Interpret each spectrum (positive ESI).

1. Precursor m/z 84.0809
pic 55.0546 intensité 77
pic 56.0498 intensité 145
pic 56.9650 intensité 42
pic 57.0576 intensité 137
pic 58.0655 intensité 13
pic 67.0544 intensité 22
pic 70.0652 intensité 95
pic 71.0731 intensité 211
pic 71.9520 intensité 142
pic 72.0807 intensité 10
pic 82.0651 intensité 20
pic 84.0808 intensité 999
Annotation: Composition C5H10N+; not identified further. This scan alone may not settle the call. (p = 0.97) The spectrum may be mixed. Eluted at 24 s. CE 32.
Chance of each structure for C5H11NO [M+H-H2O]+: N-Butylformamide, CCCCNC=O, p=0.08 | Pentanamide, CCCCC(N)=O, p=0.04 | N-Isobutylformamide, CC(C)CNC=O, p=0.03 | Diethylformamide, CCN(C=O)CC, p=0.03 | none of these, p=0.82

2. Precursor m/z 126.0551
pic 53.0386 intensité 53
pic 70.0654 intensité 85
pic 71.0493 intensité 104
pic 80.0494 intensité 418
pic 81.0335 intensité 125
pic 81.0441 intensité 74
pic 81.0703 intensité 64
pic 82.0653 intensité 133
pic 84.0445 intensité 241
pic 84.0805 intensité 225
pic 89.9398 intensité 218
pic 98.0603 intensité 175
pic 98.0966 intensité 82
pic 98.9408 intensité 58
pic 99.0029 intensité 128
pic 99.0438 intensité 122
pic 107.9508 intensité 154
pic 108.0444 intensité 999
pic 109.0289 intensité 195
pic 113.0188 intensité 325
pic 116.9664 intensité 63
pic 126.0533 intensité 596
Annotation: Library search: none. No confident formula. Precursor loses H2O to 108.0444, CH2O2 to 80.0494. Low-mass fragments fit 109.0289 C6H5O2+, 108.0444 C6H6NO+, 99.0438 C5H7O2+, 98.0603 C5H8NO+, 84.0445 C4H6NO+, 82.0653 C5H8N+, 81.0335 C5H5O+, 80.0494 C5H6N+. Possible markers: 84.0445 (glutamate or glutamine fragment). The spectrum may be mixed. Eluted at 24 s. CE 32.

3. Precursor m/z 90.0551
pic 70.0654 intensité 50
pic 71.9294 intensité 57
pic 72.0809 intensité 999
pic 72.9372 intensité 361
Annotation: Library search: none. No confident formula. The spectrum may be mixed. Eluted at 24 s. CE 32.

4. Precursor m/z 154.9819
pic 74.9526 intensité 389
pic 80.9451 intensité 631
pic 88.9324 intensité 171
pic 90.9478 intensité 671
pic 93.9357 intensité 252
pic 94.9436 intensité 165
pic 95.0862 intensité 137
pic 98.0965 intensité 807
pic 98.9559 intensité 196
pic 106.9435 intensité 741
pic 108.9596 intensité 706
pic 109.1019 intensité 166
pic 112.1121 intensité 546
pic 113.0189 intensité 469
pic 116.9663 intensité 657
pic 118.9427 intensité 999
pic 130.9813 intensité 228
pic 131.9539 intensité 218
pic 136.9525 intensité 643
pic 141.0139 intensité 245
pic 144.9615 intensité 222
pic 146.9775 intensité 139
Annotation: Likely inorganic or metal-containing ion. (p = 0.80) The spectrum may be mixed. Eluted at 24 s. CE 32.

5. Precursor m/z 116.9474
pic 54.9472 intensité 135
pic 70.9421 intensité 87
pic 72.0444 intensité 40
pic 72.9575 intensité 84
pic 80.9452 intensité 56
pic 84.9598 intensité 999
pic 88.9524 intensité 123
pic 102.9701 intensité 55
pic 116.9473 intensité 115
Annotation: Likely inorganic or metal-containing ion. (p = 0.80) The spectrum may be mixed. Eluted at 24 s. CE 32.

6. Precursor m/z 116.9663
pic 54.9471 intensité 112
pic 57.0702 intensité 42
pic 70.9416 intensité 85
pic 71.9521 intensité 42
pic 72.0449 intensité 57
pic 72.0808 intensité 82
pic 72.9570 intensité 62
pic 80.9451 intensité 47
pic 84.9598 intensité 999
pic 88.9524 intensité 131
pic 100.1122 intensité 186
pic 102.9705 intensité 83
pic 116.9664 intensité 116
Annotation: Likely inorganic or metal-containing ion. (p = 0.80) The spectrum may be mixed. Eluted at 25 s. CE 32.

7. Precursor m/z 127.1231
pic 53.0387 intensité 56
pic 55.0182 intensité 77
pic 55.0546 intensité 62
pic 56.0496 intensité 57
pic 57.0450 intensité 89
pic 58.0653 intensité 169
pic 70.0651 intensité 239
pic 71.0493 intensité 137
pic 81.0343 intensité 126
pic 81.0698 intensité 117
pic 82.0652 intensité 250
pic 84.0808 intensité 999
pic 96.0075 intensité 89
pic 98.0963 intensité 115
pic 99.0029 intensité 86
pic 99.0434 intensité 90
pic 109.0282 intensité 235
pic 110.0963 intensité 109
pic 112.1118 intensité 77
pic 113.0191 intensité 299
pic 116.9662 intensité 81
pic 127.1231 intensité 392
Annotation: Composition C7H15N2+; not identified further. This scan alone may not settle the call. (p = 0.90) The spectrum may be mixed. Eluted at 25 s. CE 32.

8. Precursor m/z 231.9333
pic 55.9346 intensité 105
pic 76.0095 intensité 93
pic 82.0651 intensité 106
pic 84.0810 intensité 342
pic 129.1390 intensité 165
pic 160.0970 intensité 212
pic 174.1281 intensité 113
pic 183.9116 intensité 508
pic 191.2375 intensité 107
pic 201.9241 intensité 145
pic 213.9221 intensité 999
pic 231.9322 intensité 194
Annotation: Likely inorganic or metal-containing ion. This scan alone may not settle the call. (p = 0.78) The spectrum may be mixed. Eluted at 25 s. CE 32.

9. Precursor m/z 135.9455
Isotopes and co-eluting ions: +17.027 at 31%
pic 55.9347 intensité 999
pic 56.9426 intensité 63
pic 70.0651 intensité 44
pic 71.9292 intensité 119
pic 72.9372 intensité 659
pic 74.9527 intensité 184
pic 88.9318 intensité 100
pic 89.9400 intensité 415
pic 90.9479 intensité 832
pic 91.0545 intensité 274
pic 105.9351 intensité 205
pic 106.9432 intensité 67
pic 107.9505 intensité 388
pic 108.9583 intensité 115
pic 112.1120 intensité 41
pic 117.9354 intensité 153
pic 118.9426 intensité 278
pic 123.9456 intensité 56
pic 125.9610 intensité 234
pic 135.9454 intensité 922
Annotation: Likely inorganic or metal-containing ion. (p = 0.80). Eluted at 25 s. CE 32.

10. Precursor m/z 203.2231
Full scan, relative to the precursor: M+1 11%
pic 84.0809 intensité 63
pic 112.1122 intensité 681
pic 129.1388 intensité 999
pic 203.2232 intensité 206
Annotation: Ion C10H27N4+, likely [M+H]+ of C10H26N4; structure open. Class: Organonitrogen compounds. (p = 1.00). Eluted at 25 s. CE 32.
Chance of each structure for C10H26N4 [M+H]+: Spermine, NCCCNCCCCNCCCN, p=0.30 | none of these, p=0.70

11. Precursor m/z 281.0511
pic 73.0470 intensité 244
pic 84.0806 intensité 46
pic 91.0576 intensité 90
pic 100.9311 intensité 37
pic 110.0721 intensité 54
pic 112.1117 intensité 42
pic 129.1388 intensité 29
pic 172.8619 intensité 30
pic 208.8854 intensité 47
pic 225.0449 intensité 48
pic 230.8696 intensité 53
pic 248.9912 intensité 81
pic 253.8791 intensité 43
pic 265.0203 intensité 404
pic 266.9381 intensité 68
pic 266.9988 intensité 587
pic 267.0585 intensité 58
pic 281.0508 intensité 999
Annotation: Likely siloxane background ion. (p = 0.95). Eluted at 26 s. CE 32.

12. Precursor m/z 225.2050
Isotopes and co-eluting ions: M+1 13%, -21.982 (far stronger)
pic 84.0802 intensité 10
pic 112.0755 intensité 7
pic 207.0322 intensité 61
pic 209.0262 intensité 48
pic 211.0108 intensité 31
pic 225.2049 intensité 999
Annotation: Composition C10H26N4Na+; not identified further. Another ion of the same compound would help confirm this. Eluted at 27 s. CE 32.

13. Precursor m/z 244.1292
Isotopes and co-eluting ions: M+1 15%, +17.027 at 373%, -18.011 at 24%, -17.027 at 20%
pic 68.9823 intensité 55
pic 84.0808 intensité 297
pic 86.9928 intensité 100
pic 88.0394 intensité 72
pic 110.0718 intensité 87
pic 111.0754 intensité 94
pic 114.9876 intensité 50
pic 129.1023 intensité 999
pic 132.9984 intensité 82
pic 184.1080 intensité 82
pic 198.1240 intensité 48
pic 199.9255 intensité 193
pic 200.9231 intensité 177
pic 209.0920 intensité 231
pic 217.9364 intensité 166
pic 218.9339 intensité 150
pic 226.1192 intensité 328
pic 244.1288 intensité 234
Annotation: Peaks explained: 226.1192 C10H16N3O3+, 209.0920 C10H13N2O3+, 129.1023 C6H13N2O+, 84.0808 C5H10N+. Tentatively Alpha-Aspartyl-lysine, NCCCCC(NC(=O)C(N)CC(=O)O)C(=O)O or a related isomer (C10H19N3O5, [M+H-H2O]+). Class: Carboxylic acids and derivatives. (p = 0.52). Eluted at 31 s. CE 32.
Chance of each structure for C10H19N3O5 [M+H-H2O]+: Alpha-Aspartyl-lysine, NCCCCC(NC(=O)C(N)CC(=O)O)C(=O)O, p=0.52 | none of these, p=0.48

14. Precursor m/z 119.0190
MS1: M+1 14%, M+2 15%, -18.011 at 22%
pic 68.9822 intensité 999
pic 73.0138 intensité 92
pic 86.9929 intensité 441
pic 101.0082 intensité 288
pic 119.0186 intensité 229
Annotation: Likely magnesium adduct ion: MgC2H7O4+. (p = 0.69). Eluted at 32 s. CE 32.

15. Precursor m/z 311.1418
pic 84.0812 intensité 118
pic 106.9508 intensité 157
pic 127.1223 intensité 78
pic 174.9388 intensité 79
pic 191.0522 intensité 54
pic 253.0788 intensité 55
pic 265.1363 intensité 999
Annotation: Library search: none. Ranked ion formulas (unconfirmed): C15H23N2O3S+ 0.13. Precursor loses CH2O2 to 265.1363. Low-mass fragments fit 84.0812 C5H10N+. Eluted at 32 s. CE 32.

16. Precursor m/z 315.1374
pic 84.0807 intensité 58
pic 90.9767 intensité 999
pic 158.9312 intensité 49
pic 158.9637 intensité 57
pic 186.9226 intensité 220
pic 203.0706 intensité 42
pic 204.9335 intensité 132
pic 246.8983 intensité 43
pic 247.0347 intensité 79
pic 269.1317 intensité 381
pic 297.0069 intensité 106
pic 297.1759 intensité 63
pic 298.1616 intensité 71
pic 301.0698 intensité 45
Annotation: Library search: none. No confident formula. Precursor loses CH2O2 to 269.1317. Low-mass fragments fit 84.0807 C5H10N+. The spectrum may be mixed. Eluted at 33 s. CE 32.

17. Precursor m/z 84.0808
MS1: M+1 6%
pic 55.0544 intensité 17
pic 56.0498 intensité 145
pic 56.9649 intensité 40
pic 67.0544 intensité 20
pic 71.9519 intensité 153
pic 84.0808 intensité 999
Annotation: Composition C5H10N+; not identified further. This scan alone may not settle the call. Eluted at 33 s. CE 32.

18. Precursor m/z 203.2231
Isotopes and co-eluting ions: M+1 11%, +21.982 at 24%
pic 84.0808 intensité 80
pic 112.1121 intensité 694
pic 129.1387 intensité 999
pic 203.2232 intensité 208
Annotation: Peaks explained: 129.1387 C7H17N2+, 84.0808 C5H10N+. Ion C10H27N4+, likely [M+H]+ of C10H26N4; structure open. (p = 1.00). Eluted at 33 s. CE 32.
Chance of each structure for C10H26N4 [M+H]+: Spermine, NCCCNCCCCNCCCN, p=0.30 | none of these, p=0.70

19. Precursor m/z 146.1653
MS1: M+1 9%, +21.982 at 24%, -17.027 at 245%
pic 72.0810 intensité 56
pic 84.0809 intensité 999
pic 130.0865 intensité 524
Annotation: Best structure, with high confidence: spermidine, NCCCCNCCCN (C7H19N3, [M+H]+). Some main peaks are unassigned, so the spectrum may be mixed. Eluted at 34 s. CE 32.

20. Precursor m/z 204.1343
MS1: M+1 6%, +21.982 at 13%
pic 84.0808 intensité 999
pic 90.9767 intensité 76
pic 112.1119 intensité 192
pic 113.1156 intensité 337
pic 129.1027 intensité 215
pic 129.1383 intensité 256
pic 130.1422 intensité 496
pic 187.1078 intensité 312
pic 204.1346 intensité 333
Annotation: [M+H]+ of C8H17N3O3; probably GK dipeptide, NCCCCC(NC(=O)CN)C(=O)O or a near isomer. Class: Carboxylic acids and derivatives. (p = 0.74). Eluted at 34 s. CE 32.
Chance of each structure for C8H17N3O3 [M+H]+: GK dipeptide, NCCCCC(NC(=O)CN)C(=O)O, p=0.74 | lysylglycine, NCCCCC(N)C(=O)NCC(=O)O, p=0.03 | none of these, p=0.23

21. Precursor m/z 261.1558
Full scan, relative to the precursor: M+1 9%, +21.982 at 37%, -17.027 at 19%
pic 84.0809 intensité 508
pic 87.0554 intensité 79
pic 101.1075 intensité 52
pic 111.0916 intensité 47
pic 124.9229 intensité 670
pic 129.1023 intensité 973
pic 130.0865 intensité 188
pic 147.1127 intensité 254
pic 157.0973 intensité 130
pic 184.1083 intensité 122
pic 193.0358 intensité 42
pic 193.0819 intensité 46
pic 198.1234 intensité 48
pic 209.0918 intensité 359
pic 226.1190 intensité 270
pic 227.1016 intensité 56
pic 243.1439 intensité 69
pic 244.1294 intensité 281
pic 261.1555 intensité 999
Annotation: Tentatively Asparaginyl-Lysine, NCCCCC(NC(=O)C(N)CC(N)=O)C(=O)O or a related isomer (C10H20N4O4, [M+H]+). Class: Carboxylic acids and derivatives. (p = 0.61). Eluted at 34 s. CE 32.
Chance of each structure for C10H20N4O4 [M+H]+: Asparaginyl-Lysine, NCCCCC(NC(=O)C(N)CC(N)=O)C(=O)O, p=0.61 | none of these, p=0.39

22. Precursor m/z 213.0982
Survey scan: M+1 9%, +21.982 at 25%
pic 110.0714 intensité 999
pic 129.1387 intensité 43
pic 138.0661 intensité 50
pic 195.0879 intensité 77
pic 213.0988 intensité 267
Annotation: Tentatively Histidylglycine, NC(Cc1c[nH]cn1)C(=O)NCC(=O)O or a related isomer (C8H12N4O3, [M+H]+). (p = 0.68). Eluted at 35 s. CE 32.
Chance of each structure for C8H12N4O3 [M+H]+: Histidylglycine, NC(Cc1c[nH]cn1)C(=O)NCC(=O)O, p=0.68 | none of these, p=0.32

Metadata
Mass spectrometer: Thermo Q Exactive HF-X Orbitrap
Run type: pooled QC
Sample: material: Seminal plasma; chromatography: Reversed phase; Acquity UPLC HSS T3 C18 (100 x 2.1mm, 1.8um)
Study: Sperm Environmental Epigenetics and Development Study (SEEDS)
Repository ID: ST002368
